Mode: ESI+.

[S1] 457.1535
181.086 29 C10H13O3+
232.098 5
261.079 7
271.064 57
335.151 10
399.114 9 C19H19N4O4S+
413.125 7 C20H21N4O4S+
429.159 11 C21H25N4O4S+
457.153 100 C22H25N4O5S+ precursor
What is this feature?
Likely formula C22H24N4O5S ([M+H]+, ion C22H25N4O5S+). RT 5.7 min.

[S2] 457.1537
181.086 29 C10H13O3+
261.081 9
271.064 57
272.067 10
335.150 12 C19H19N4O2+
399.111 10 C19H19N4O4S+
413.128 7 C20H21N4O4S+
414.134 5
429.161 13 C21H25N4O4S+
457.154 100 C22H25N4O5S+ precursor
Best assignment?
Likely formula C22H24N4O5S ([M+H]+, ion C22H25N4O5S+). RT 5.7 min.

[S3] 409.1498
241.071 12 C12H9N4O2+
347.113 5 C19H15N4O3+
348.121 18
351.109 8 C18H15N4O4+
363.108 17 C19H15N4O4+
364.116 4
365.122 6 C19H17N4O4+
375.108 10 C20H15N4O4+
376.112 4
379.103 39 C19H15N4O5+
380.106 10
393.119 28 C20H17N4O5+
394.121 6
409.149 100 C21H21N4O5+ precursor
Best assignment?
Likely formula C21H20N4O5 ([M+H]+, ion C21H21N4O5+). This scan alone may not settle the call. RT 5.8 min.

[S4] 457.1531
181.085 25 C10H13O3+
208.054 6 C9H10N3OS+
232.096 5 C13H14NO3+
261.080 9
271.064 80
272.067 11
335.150 13 C19H19N4O2+
395.118 3 C20H19N4O3S+
399.113 12 C19H19N4O4S+
413.128 11 C20H21N4O4S+
414.134 5
429.159 17 C21H25N4O4S+
430.163 4
457.153 100 C22H25N4O5S+ precursor
Which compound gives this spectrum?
Likely formula C22H24N4O5S ([M+H]+, ion C22H25N4O5S+). RT 5.8 min.

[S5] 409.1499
241.072 7
347.114 4 C19H15N4O3+
348.122 14
351.109 6 C18H15N4O4+
363.109 11 C19H15N4O4+
364.113 3
365.123 4 C19H17N4O4+
375.109 7 C20H15N4O4+
376.113 3
379.103 26 C19H15N4O5+
380.108 7
393.119 20 C20H17N4O5+
394.123 5
409.150 100 C21H21N4O5+ precursor
Best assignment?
Likely formula C21H20N4O5 ([M+H]+, ion C21H21N4O5+). This scan alone may not settle the call. RT 5.8 min.

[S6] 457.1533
181.086 22 C10H13O3+
208.054 5 C9H10N3OS+
232.096 4 C13H14NO3+
261.080 9
271.065 73
272.068 11
335.150 13
395.118 4 C20H19N4O3S+
399.112 13 C19H19N4O4S+
413.128 11 C20H21N4O4S+
414.133 6
429.159 18 C21H25N4O4S+
430.162 4
457.154 100 C22H25N4O5S+ precursor
Identity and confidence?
Likely formula C22H24N4O5S ([M+H]+, ion C22H25N4O5S+). RT 5.9 min.

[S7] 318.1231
171.092 15 C11H11N2+
181.076 4 C12H9N2+
182.084 11 C12H10N2+•
259.087 11 C17H11N2O+
303.077 16
318.124 100 C19H16N3O2+ precursor
Best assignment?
Best ion formula, uncertain: C19H16N3O2+. RT 5.9 min.

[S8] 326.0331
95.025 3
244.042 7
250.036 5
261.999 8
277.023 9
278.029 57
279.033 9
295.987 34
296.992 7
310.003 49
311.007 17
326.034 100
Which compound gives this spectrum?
Neutral losses: CH4S to 278.029. Formula candidates: C13H12NO7S+ (96% of fragment height). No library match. RT 6.0 min.

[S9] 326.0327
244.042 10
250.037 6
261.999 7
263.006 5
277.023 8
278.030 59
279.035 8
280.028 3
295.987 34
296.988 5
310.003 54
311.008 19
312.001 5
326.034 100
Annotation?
Neutral losses: CH4S to 278.030. Formula candidates: C13H12NO7S+ (88% of fragment height). Top candidate: [M+H]+ of C13H11NO7S. Under C13H12NO7S+: assigned ions: 310.003 C12H8NO7S+, 295.987 C11H6NO7S+, 280.028 C12H10NO5S+. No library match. RT 6.0 min.

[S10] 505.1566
123.044 6 C7H7O2+
123.066 18 C5H7N4+
139.021 6 C7H7OS+
167.016 16 C8H7O2S+
171.047 12 C8H11O2S+
181.086 12 C10H13O3+
187.022 6
215.019 26
291.145 100
292.148 14
503.155 32
505.157 53
What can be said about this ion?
Best ion formula, uncertain: C23H29N4O5S2+. RT 6.0 min.

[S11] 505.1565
123.043 12 C7H7O2+
123.066 23
139.021 8 C7H7OS+
167.016 24 C8H7O2S+
171.047 18 C8H11O2S+
181.084 6 C10H13O3+
215.018 28
230.116 6 C14H16NO2+
245.102 6
261.098 7
291.145 100
292.148 15
503.152 6
505.156 73
Annotation?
Best ion formula, uncertain: C23H29N4O5S2+. RT 6.1 min.

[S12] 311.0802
92.049 29 C6H6N+ from *c1ccc(N)cc1
108.044 44 C6H6NO+
154.061 8 C6H8N3O2+ from *Nc1cc(OC)nc(OC)n1
156.011 30 C6H6NO2S+ from *S(=O)(=O)c1ccc(N)cc1
156.076 66 C6H10N3O2+ from *Nc1cc(OC)nc(OC)n1
173.058 4
311.081 100 C12H15N4O4S+ precursor
Best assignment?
Likely Sulfadimethoxine, COc1cc(NS(=O)(=O)c2ccc(N)cc2)nc(OC)n1 (C12H14N4O4S, [M+H]+). Class: Benzene and substituted derivatives. RT 6.1 min.
Structure candidates for C12H14N4O4S [M+H]+, most likely first: Sulfadimethoxine, COc1cc(NS(=O)(=O)c2ccc(N)cc2)nc(OC)n1 (77%); sulphamoprine, COc1cc(OC)nc(NS(=O)(=O)c2ccc(N)cc2)n1 (9%); Sulfadoxine, COc1ncnc(NS(=O)(=O)c2ccc(N)cc2)c1OC (5%); something else (9%)

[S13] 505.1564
123.043 12 C7H7O2+
123.066 23
139.021 7 C7H7OS+
167.016 25 C8H7O2S+
171.047 18 C8H11O2S+
187.023 6
215.019 29
230.116 6 C14H16NO2+
245.103 6
261.098 9
275.114 6
291.145 100
292.148 15
505.156 54 C23H29N4O5S2+ precursor
What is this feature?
Best ion formula, uncertain: C23H29N4O5S2+. RT 6.2 min.

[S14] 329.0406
281.038 80 C15H9N2O2S+
282.041 10
296.060 17 C16H12N2O2S+•
298.996 5
314.017 19 C15H10N2O2S2+•
329.040 100 C16H13N2O2S2+ precursor
What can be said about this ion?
Best ion formula, uncertain: C16H13N2O2S2+. RT 6.2 min.

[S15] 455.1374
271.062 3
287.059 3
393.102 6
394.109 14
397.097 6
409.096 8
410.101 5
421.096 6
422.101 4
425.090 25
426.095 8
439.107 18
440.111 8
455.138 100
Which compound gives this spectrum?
Neutral losses: C2H6O to 409.096. Formula candidates: C22H23N4O5S+ (100% of fragment height). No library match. RT 6.2 min.

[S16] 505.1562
123.044 12 C7H7O2+
123.066 20
167.016 18 C8H7O2S+
171.047 17 C8H11O2S+
181.085 17 C10H13O3+
215.019 23
245.103 7
261.100 6
275.112 5
291.145 100
292.149 12
317.052 11
503.143 40
505.155 76 C23H29N4O5S2+ precursor
What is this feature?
Best ion formula, uncertain: C23H29N4O5S2+. RT 6.2 min.

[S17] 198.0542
109.011 4
115.054 9 C9H7+
116.051 4
141.057 3 C10H7N+•
142.065 5 C10H8N+
169.031 11
170.060 21 C11H8NO+
198.055 100 C12H8NO2+ precursor
What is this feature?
Likely formula C12H7NO2 ([M+H]+, ion C12H8NO2+). RT 6.3 min.
Structure candidates for C12H7NO2 [M+H]+, most likely first: 3H-Phenoxazin-3-one, O=c1ccc2nc3ccccc3oc-2c1 (19%); something else (81%)

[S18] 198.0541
109.009 2
110.989 2
115.054 11 C9H7+
116.049 2 C8H6N+
141.056 2 C10H7N+•
142.064 4 C10H8N+
144.045 1 C9H6NO+
169.031 9
170.059 20 C11H8NO+
171.063 2
198.054 100 C12H8NO2+ precursor
Identity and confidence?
Likely formula C12H7NO2 ([M+H]+, ion C12H8NO2+). RT 6.3 min.
Structure candidates for C12H7NO2 [M+H]+, most likely first: 3H-Phenoxazin-3-one, O=c1ccc2nc3ccccc3oc-2c1 (19%); something else (81%)

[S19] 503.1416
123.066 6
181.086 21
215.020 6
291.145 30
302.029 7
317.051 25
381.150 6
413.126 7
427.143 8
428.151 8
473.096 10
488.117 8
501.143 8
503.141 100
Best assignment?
Formula candidates: C19H27N4O10S+ (95% of fragment height). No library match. RT 6.3 min.

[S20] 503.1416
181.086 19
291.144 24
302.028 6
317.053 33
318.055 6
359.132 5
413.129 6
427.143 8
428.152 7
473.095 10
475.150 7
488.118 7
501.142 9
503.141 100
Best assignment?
Formula candidates: C20H28N2O11P+ (88% of fragment height). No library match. RT 6.3 min.

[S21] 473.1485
123.066 28 C5H7N4+
155.016 13 C7H7O2S+
181.086 23 C10H13O3+
183.010 28 C8H7O3S+
261.099 8
271.065 46
272.067 9
275.113 7 C13H15N4O3+
291.145 49 C14H19N4O3+
292.149 8
425.092 7 C20H17N4O5S+
441.124 10 C21H21N4O5S+
471.170 28
473.148 100 C22H25N4O6S+ precursor
What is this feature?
Best ion formula, uncertain: C22H25N4O6S+. RT 6.3 min.

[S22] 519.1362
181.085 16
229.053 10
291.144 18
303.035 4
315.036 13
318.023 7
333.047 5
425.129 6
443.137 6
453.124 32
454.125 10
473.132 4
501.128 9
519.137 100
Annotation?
Neutral losses: H2O to 501.128, CH2O2 to 473.132. No formula scored well. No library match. RT 6.4 min.

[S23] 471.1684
123.066 3
181.085 36 C10H13O3+
182.089 3
183.010 3
208.054 7 C9H10N3OS+
232.096 6 C13H14NO3+
256.041 4 C14H10NO2S+
271.064 100
272.067 16
273.062 4
291.145 6 C14H19N4O3+
439.144 3
471.169 49 C23H27N4O5S+ precursor
Best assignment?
Best ion formula, uncertain: C23H27N4O5S+. RT 6.4 min.

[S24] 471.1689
123.066 4 C5H7N4+
181.085 37 C10H13O3+
182.089 4
183.011 4 C8H7O3S+
208.053 6 C9H10N3OS+
232.096 6 C13H14NO3+
256.042 4
271.064 100
272.067 15
273.062 3
291.145 9
439.142 3
471.170 62 C23H27N4O5S+ precursor
What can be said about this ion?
Best ion formula, uncertain: C23H27N4O5S+. RT 6.4 min.

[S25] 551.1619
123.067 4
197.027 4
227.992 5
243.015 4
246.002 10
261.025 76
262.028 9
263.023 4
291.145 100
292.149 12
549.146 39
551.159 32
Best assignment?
Formula candidates: C23H27N4O12+ (100% of fragment height). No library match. RT 6.4 min.

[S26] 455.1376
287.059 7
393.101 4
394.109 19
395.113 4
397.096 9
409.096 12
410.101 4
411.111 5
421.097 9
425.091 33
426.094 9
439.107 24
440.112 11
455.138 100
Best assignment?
Neutral losses: C2H6O to 409.096. Formula candidates: C21H27O9S+ (95% of fragment height). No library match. RT 6.5 min.

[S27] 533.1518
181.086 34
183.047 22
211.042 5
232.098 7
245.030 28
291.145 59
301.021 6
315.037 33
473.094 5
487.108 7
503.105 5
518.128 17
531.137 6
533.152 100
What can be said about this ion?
Neutral losses: C2H6O to 487.108. Formula candidates: C23H25N4O11+ (100% of fragment height). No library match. RT 6.5 min.

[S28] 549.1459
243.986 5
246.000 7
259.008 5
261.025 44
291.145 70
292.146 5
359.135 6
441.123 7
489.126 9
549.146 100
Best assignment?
Neutral losses: C2H4O2 to 489.126. Formula candidates: C21H30N2O13P+ (100% of fragment height). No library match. RT 6.5 min.

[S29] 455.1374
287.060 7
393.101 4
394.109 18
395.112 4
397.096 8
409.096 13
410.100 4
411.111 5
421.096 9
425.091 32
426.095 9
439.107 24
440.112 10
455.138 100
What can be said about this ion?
Neutral losses: C2H6O to 409.096. Formula candidates: C21H27O9S+ (95% of fragment height). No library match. RT 6.5 min.

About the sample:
Source: Burkholderia cenocepacia
Mass spectrometer: impact II
Extract: ethyl acetate
Genotype: wild type
Strain: J2315
Medium: M9 minimal medium
Method: positive mode, impact II
Data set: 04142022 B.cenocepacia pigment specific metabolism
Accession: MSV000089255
